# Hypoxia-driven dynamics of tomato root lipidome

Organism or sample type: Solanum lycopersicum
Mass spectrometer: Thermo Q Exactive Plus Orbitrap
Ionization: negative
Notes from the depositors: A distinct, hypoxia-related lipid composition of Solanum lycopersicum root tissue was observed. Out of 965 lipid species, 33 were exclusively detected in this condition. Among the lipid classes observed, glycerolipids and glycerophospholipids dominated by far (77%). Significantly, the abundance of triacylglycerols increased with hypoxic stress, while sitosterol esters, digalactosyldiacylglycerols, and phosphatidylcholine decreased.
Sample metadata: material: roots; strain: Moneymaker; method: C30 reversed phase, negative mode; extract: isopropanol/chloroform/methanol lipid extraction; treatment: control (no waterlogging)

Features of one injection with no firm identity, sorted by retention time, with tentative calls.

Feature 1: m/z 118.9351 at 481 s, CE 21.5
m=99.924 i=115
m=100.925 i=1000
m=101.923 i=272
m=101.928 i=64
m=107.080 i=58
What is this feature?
Reads as inorganic or metal-containing ion. This scan alone may not settle the call. (p = 0.78) The spectrum may be mixed.

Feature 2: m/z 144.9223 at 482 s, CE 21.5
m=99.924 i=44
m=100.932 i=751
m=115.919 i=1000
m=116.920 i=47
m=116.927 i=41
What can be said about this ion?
Reads as inorganic or metal-containing ion. (p = 0.80)

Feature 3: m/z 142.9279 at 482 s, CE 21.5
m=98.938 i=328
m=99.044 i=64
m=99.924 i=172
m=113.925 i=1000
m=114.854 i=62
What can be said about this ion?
Reads as inorganic or metal-containing ion. (p = 0.80)

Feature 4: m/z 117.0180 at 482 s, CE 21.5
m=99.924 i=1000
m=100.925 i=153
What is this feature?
Reads as inorganic or metal-containing ion. This scan alone may not settle the call. (p = 0.78) The spectrum may be mixed.

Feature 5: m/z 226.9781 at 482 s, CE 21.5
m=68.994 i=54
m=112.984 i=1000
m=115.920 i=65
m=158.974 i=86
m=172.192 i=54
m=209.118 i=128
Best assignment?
Reads as inorganic or metal-containing ion. This scan alone may not settle the call. (p = 0.78)

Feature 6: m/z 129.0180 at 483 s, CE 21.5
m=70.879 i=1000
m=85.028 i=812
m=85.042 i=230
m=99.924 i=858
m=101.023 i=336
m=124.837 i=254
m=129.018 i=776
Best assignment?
Reads as inorganic or metal-containing ion. (p = 0.80) The spectrum may be mixed.

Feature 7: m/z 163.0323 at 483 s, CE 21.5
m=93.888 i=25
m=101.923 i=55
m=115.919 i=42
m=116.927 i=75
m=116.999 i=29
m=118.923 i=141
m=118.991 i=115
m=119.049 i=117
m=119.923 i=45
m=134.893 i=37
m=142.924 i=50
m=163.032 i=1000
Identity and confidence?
Reads as inorganic or metal-containing ion. (p = 0.80) The spectrum may be mixed.

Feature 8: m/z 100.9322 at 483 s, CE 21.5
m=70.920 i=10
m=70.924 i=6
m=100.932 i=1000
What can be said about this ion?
Reads as inorganic or metal-containing ion. This scan alone may not settle the call. (p = 0.78)

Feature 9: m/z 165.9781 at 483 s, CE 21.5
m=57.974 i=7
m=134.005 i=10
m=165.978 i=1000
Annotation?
Reads as inorganic or metal-containing ion. This scan alone may not settle the call. (p = 0.78)

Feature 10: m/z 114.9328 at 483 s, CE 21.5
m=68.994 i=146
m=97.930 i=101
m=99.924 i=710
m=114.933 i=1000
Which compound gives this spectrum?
Reads as inorganic or metal-containing ion. This scan alone may not settle the call. (p = 0.78)

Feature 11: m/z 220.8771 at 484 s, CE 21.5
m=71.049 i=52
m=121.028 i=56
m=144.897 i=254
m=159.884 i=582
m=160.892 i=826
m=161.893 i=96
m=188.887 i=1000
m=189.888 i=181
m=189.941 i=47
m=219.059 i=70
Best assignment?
Reads as inorganic or metal-containing ion. (p = 0.80)

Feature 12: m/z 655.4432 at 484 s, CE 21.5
m=111.080 i=22
m=125.096 i=27
m=163.032 i=32
m=173.081 i=39 (C8H13O4-)
m=187.097 i=41 (C9H15O4-)
m=229.108 i=29 (C11H17O5-)
m=243.123 i=23 (C12H19O5-)
m=255.233 i=31 (C16H31O2-)
m=317.134 i=24
m=339.232 i=44
m=417.213 i=91 (C20H33O9-)
m=485.350 i=84
m=499.364 i=82 (C28H51O7-)
m=655.444 i=1000 (C36H63O10- (precursor))
Identity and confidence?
Tentative composition C36H63O10-.

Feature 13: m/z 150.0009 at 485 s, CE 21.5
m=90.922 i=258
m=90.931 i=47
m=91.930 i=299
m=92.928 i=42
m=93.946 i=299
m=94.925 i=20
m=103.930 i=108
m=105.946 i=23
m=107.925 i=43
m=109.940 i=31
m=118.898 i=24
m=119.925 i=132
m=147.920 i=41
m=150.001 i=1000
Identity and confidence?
Reads as inorganic or metal-containing ion. (p = 0.80) The spectrum may be mixed.

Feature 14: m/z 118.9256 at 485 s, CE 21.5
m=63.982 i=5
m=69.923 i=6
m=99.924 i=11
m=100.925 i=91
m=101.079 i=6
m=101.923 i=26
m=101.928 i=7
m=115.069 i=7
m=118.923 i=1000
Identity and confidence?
Reads as inorganic or metal-containing ion. (p = 0.80) The spectrum may be mixed.

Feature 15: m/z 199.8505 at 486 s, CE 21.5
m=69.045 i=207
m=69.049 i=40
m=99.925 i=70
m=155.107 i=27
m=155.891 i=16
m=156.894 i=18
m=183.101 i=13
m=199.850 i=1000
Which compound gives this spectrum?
Reads as inorganic or metal-containing ion. This scan alone may not settle the call. (p = 0.78)

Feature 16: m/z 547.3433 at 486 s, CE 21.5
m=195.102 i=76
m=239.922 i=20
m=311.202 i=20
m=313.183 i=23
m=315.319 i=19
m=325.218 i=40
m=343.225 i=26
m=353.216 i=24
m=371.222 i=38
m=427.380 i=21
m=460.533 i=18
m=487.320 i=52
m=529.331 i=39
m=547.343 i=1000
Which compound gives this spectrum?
Ion formula C35H47O5-; adduct and structure open. This scan alone may not settle the call.

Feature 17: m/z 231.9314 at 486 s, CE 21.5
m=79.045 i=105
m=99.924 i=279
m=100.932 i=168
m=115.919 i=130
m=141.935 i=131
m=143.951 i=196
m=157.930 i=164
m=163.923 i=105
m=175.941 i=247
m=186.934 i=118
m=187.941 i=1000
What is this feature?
Reads as inorganic or metal-containing ion. (p = 0.80) The spectrum may be mixed.

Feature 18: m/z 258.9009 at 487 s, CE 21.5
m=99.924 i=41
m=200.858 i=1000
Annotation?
Reads as inorganic or metal-containing ion. This scan alone may not settle the call. (p = 0.78)

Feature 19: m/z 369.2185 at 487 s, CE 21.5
m=59.988 i=175
m=72.064 i=176
m=75.007 i=244
m=233.165 i=707 (C14H21N2O-)
m=295.181 i=1000 (C19H23N2O- (C3H6O2 lost))
Annotation?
Tentative composition C22H29N2O3-. This scan alone may not settle the call. (p = 0.80)

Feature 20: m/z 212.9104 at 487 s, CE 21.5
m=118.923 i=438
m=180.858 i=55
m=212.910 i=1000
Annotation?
Reads as inorganic or metal-containing ion. (p = 0.80)

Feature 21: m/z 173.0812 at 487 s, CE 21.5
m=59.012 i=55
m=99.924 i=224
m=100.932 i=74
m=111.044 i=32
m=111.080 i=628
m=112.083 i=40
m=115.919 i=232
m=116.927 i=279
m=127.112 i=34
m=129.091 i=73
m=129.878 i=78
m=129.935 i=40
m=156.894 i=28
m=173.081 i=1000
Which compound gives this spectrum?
Reads as inorganic or metal-containing ion. This scan alone may not settle the call. (p = 0.78)

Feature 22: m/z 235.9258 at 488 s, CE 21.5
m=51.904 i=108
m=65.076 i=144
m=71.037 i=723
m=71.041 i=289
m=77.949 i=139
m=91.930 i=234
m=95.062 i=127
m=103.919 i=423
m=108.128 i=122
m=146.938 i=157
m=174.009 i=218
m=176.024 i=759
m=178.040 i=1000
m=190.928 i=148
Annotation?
Reads as inorganic or metal-containing ion. This scan alone may not settle the call. (p = 0.78)

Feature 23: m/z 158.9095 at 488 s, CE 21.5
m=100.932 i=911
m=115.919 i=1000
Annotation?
Reads as inorganic or metal-containing ion. (p = 0.80) The spectrum may be mixed.

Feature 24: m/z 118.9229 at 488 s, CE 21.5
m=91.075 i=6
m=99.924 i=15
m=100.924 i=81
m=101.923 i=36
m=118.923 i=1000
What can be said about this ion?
Reads as inorganic or metal-containing ion. (p = 0.80) The spectrum may be mixed.

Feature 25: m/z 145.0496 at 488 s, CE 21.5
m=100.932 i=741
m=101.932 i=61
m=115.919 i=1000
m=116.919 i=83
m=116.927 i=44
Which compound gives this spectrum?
Reads as inorganic or metal-containing ion. (p = 0.80) The spectrum may be mixed.

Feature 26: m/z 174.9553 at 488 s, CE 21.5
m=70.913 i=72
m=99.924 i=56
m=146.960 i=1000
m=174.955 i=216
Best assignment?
Reads as inorganic or metal-containing ion. (p = 0.80)

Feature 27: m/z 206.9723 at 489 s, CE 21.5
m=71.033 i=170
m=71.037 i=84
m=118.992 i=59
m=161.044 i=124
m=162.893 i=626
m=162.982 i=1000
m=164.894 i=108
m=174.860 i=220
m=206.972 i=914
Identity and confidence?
Reads as inorganic or metal-containing ion. (p = 0.80) The spectrum may be mixed.

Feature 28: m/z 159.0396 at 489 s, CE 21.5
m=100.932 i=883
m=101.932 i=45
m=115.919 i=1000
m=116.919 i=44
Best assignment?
Reads as inorganic or metal-containing ion. (p = 0.80) The spectrum may be mixed.

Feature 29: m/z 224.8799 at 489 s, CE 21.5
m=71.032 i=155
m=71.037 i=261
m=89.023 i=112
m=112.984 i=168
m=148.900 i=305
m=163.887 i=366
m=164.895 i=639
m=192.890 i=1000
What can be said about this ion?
Reads as inorganic or metal-containing ion. (p = 0.80)
